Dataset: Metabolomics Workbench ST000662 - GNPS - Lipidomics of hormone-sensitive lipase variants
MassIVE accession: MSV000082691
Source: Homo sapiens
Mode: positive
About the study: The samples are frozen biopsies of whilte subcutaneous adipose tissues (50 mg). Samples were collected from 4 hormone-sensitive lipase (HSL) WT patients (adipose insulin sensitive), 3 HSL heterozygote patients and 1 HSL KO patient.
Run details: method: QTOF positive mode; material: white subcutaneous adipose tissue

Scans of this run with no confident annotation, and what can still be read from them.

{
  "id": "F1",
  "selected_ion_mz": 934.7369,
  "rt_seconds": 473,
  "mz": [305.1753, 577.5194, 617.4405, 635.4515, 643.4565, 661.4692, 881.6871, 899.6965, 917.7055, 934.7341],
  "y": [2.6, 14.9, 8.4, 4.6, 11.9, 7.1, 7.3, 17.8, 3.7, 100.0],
  "label": ["C18H25O4+", "C37H69O4+", "C37H61O7+", "C37H63O8+", "", "C39H65O8+", "C55H93O8+ (loss of 2 H2O + NH3)", "C55H95O9+ (loss of H2O + NH3)", "C55H97O10+ (loss of NH3)", "C55H100NO10+ precursor"]
}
Tentative composition C55H100NO10+. This ion alone may not settle the call.

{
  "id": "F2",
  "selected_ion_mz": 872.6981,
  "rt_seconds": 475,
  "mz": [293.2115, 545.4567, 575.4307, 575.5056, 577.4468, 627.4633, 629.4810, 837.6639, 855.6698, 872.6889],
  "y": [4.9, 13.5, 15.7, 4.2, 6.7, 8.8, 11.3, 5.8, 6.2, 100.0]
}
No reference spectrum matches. No confident formula. Mass differences fit NH3 to 855.6698, H2O + NH3 to 837.6639.

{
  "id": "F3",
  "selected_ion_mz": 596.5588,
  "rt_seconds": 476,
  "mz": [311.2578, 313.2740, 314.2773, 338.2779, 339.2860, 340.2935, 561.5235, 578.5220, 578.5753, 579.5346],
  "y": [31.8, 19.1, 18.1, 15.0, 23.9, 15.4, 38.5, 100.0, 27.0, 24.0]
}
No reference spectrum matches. No confident formula. Mass differences fit NH3 to 579.5346, H2O + NH3 to 561.5235.

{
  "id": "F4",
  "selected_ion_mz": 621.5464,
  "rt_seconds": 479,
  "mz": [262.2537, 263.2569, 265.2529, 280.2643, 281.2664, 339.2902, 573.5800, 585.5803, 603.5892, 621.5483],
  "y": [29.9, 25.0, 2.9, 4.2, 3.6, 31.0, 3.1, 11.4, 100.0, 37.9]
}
Tentative composition C39H73O5+. Some main peaks are unassigned, so the spectrum may be mixed.

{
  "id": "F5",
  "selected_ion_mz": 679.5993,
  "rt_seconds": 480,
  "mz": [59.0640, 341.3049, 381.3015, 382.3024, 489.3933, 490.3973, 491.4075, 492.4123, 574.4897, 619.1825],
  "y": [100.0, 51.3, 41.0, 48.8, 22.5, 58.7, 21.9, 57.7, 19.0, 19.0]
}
The ion is C41H79N2O5+. This ion alone may not settle the call.

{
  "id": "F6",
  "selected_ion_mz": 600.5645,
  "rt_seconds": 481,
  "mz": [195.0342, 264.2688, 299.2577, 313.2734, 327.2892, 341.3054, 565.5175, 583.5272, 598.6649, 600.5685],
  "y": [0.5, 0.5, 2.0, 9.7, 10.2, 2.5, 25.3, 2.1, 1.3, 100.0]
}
Tentative composition C38H75NNaO2+. This ion alone may not settle the call.

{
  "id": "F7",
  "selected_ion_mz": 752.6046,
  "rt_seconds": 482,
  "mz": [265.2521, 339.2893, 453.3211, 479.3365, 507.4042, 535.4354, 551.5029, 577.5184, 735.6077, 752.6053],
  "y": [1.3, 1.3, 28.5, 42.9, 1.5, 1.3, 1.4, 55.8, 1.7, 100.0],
  "label": ["", "", "C26H45O6+", "C28H47O6+", "", "", "", "C37H69O4+", "", "C44H82NO8+ precursor"]
}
Tentative composition C44H82NO8+.

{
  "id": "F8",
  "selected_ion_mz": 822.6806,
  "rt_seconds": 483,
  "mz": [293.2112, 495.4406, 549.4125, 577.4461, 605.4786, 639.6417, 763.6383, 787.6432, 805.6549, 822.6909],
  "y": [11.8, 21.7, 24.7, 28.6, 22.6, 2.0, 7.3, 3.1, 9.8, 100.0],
  "label": ["C18H29O3+", "C31H59O4+", "C33H57O6+", "C35H61O6+", "C37H65O6+", "C45H83O+", "", "C49H87O7+ (loss of H2O + NH3)", "C49H89O8+ (loss of NH3)", "C49H92NO8+ precursor"]
}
Tentative composition C49H92NO8+.
